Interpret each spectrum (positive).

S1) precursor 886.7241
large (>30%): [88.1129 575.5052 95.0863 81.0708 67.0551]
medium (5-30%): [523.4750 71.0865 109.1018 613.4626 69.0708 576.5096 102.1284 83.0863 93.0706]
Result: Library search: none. Formula: undetermined. Low-mass fragments fit 109.1018 C8H13+, 102.1284 C6H16N+, 95.0863 C7H11+, 93.0706 C7H9+, 88.1129 C5H14N+, 83.0863 C6H11+, 81.0708 C6H9+, 71.0865 C5H11+, 69.0708 C5H9+, 67.0551 C5H7+. Retention 15.6 min.

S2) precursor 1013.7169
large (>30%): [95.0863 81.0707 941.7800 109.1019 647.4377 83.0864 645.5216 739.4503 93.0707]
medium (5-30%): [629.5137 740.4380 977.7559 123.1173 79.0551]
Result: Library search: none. Formula: undetermined. Low-mass fragments fit 123.1173 C9H15+, 109.1019 C8H13+, 95.0863 C7H11+, 93.0707 C7H9+, 83.0864 C6H11+, 81.0707 C6H9+, 79.0551 C6H7+. Retention 15.6 min.

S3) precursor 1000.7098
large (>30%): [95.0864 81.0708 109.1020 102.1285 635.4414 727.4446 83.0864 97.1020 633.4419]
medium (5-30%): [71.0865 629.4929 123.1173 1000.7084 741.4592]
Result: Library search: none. Formula: undetermined. Low-mass fragments fit 123.1173 C9H15+, 109.1020 C8H13+, 102.1285 C6H16N+, 97.1020 C7H13+, 95.0864 C7H11+, 83.0864 C6H11+, 81.0708 C6H9+, 71.0865 C5H11+. Retention 15.6 min.

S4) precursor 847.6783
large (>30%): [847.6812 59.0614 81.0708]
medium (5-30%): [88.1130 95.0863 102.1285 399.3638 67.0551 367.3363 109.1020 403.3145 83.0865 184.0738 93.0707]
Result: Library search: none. Formula: undetermined. Low-mass fragments fit 109.1020 C8H13+, 102.1285 C6H16N+, 95.0863 C7H11+, 93.0707 C7H9+, 88.1130 C5H14N+, 83.0865 C6H11+, 81.0708 C6H9+, 67.0551 C5H7+, 59.0614 C2H7N2+. Retention 15.6 min.

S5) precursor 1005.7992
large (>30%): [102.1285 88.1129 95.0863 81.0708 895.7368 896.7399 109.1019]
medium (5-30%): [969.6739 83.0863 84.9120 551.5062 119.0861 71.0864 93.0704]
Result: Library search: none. Formula: undetermined. Low-mass fragments fit 119.0861 C9H11+, 109.1019 C8H13+, 102.1285 C6H16N+, 95.0863 C7H11+, 93.0704 C7H9+, 88.1129 C5H14N+, 83.0863 C6H11+, 81.0708 C6H9+, 71.0864 C5H11+. Retention 15.6 min.

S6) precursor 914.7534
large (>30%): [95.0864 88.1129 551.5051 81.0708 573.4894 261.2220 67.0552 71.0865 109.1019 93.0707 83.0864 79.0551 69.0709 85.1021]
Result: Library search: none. Formula: undetermined. Low-mass fragments fit 109.1019 C8H13+, 95.0864 C7H11+, 93.0707 C7H9+, 88.1129 C5H14N+, 85.1021 C6H13+, 83.0864 C6H11+, 81.0708 C6H9+, 79.0551 C6H7+, 71.0865 C5H11+, 69.0709 C5H9+, 67.0552 C5H7+. Retention 15.6 min.

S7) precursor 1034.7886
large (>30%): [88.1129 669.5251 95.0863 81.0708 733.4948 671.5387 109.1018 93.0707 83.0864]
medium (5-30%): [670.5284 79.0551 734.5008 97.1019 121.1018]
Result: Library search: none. Formula: undetermined. Low-mass fragments fit 121.1018 C9H13+, 109.1018 C8H13+, 97.1019 C7H13+, 95.0863 C7H11+, 93.0707 C7H9+, 88.1129 C5H14N+, 83.0864 C6H11+, 81.0708 C6H9+, 79.0551 C6H7+. Retention 15.6 min.

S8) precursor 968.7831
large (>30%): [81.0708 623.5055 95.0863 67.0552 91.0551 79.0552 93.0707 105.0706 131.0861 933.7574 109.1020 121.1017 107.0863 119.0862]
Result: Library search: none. Formula: undetermined. Low-mass fragments fit 131.0861 C10H11+, 121.1017 C9H13+, 119.0862 C9H11+, 109.1020 C8H13+, 107.0863 C8H11+, 105.0706 C8H9+, 95.0863 C7H11+, 93.0707 C7H9+, 91.0551 C7H7+, 81.0708 C6H9+, 79.0552 C6H7+, 67.0552 C5H7+. Commonly read as 91.0551 (benzyl or tropylium), though other structures fit. Retention 15.6 min.

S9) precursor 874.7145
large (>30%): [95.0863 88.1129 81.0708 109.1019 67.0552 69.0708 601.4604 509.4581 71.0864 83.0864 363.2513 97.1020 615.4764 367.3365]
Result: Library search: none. Formula: undetermined. Low-mass fragments fit 109.1019 C8H13+, 97.1020 C7H13+, 95.0863 C7H11+, 88.1129 C5H14N+, 83.0864 C6H11+, 81.0708 C6H9+, 71.0864 C5H11+, 69.0708 C5H9+, 67.0552 C5H7+. Retention 15.6 min.

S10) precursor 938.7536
large (>30%): [88.1129 [C5H14N+] 95.0863 [C7H11+] 81.0708 [C6H9+]]
medium (5-30%): [665.4956 67.0552 [C5H7+] 575.5048 [C37H67O4+] 641.4913 109.1020 [C8H13+] 93.0707 [C7H9+] 69.0709 [C5H9+] 79.0552 [C6H7+] 83.0864 [C6H11+] 71.0865 [C5H11+] 121.1019 [C9H13+]]
Result: Likely formula C29H48O4 ([2M+NH4]+, ion C58H100NO8+). This ion alone may not settle the call. Retention 15.6 min.

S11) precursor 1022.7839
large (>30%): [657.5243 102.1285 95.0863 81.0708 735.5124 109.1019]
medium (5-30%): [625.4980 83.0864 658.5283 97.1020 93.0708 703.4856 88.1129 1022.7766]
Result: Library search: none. Formula: undetermined. Low-mass fragments fit 109.1019 C8H13+, 102.1285 C6H16N+, 97.1020 C7H13+, 95.0863 C7H11+, 93.0708 C7H9+, 88.1129 C5H14N+, 83.0864 C6H11+, 81.0708 C6H9+. Retention 15.6 min.

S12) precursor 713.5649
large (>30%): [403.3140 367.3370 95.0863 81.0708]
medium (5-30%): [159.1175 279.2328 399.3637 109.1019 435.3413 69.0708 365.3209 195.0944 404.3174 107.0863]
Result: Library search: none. Formula: undetermined. Low-mass fragments fit 109.1019 C8H13+, 107.0863 C8H11+, 95.0863 C7H11+, 81.0708 C6H9+, 69.0708 C5H9+. Retention 15.6 min.

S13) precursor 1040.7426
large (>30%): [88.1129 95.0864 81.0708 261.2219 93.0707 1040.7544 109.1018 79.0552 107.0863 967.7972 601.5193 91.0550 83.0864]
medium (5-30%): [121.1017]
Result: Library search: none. Formula: undetermined. Low-mass fragments fit 121.1017 C9H13+, 109.1018 C8H13+, 107.0863 C8H11+, 95.0864 C7H11+, 93.0707 C7H9+, 91.0550 C7H7+, 88.1129 C5H14N+, 83.0864 C6H11+, 81.0708 C6H9+, 79.0552 C6H7+. Commonly read as 91.0550 (benzyl or tropylium), though other structures fit. Retention 15.7 min.

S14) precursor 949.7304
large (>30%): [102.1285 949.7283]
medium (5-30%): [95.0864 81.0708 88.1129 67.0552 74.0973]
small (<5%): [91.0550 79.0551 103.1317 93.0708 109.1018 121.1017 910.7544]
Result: Best ion formula, uncertain: C61H98NaO6+. A better scan would help confirm this. Some main peaks are unassigned, so the spectrum may be mixed. Retention 15.7 min.

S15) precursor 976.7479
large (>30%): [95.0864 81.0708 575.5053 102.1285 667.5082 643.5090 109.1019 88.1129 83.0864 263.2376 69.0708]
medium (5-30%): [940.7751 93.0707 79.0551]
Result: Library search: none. Formula: undetermined. Neutral losses: HCl to 940.7751. Low-mass fragments fit 109.1019 C8H13+, 102.1285 C6H16N+, 95.0864 C7H11+, 93.0707 C7H9+, 88.1129 C5H14N+, 83.0864 C6H11+, 81.0708 C6H9+, 79.0551 C6H7+, 69.0708 C5H9+. Retention 15.7 min.

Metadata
Source: Homo sapiens
Acquired on: Q-Exactive
Preparation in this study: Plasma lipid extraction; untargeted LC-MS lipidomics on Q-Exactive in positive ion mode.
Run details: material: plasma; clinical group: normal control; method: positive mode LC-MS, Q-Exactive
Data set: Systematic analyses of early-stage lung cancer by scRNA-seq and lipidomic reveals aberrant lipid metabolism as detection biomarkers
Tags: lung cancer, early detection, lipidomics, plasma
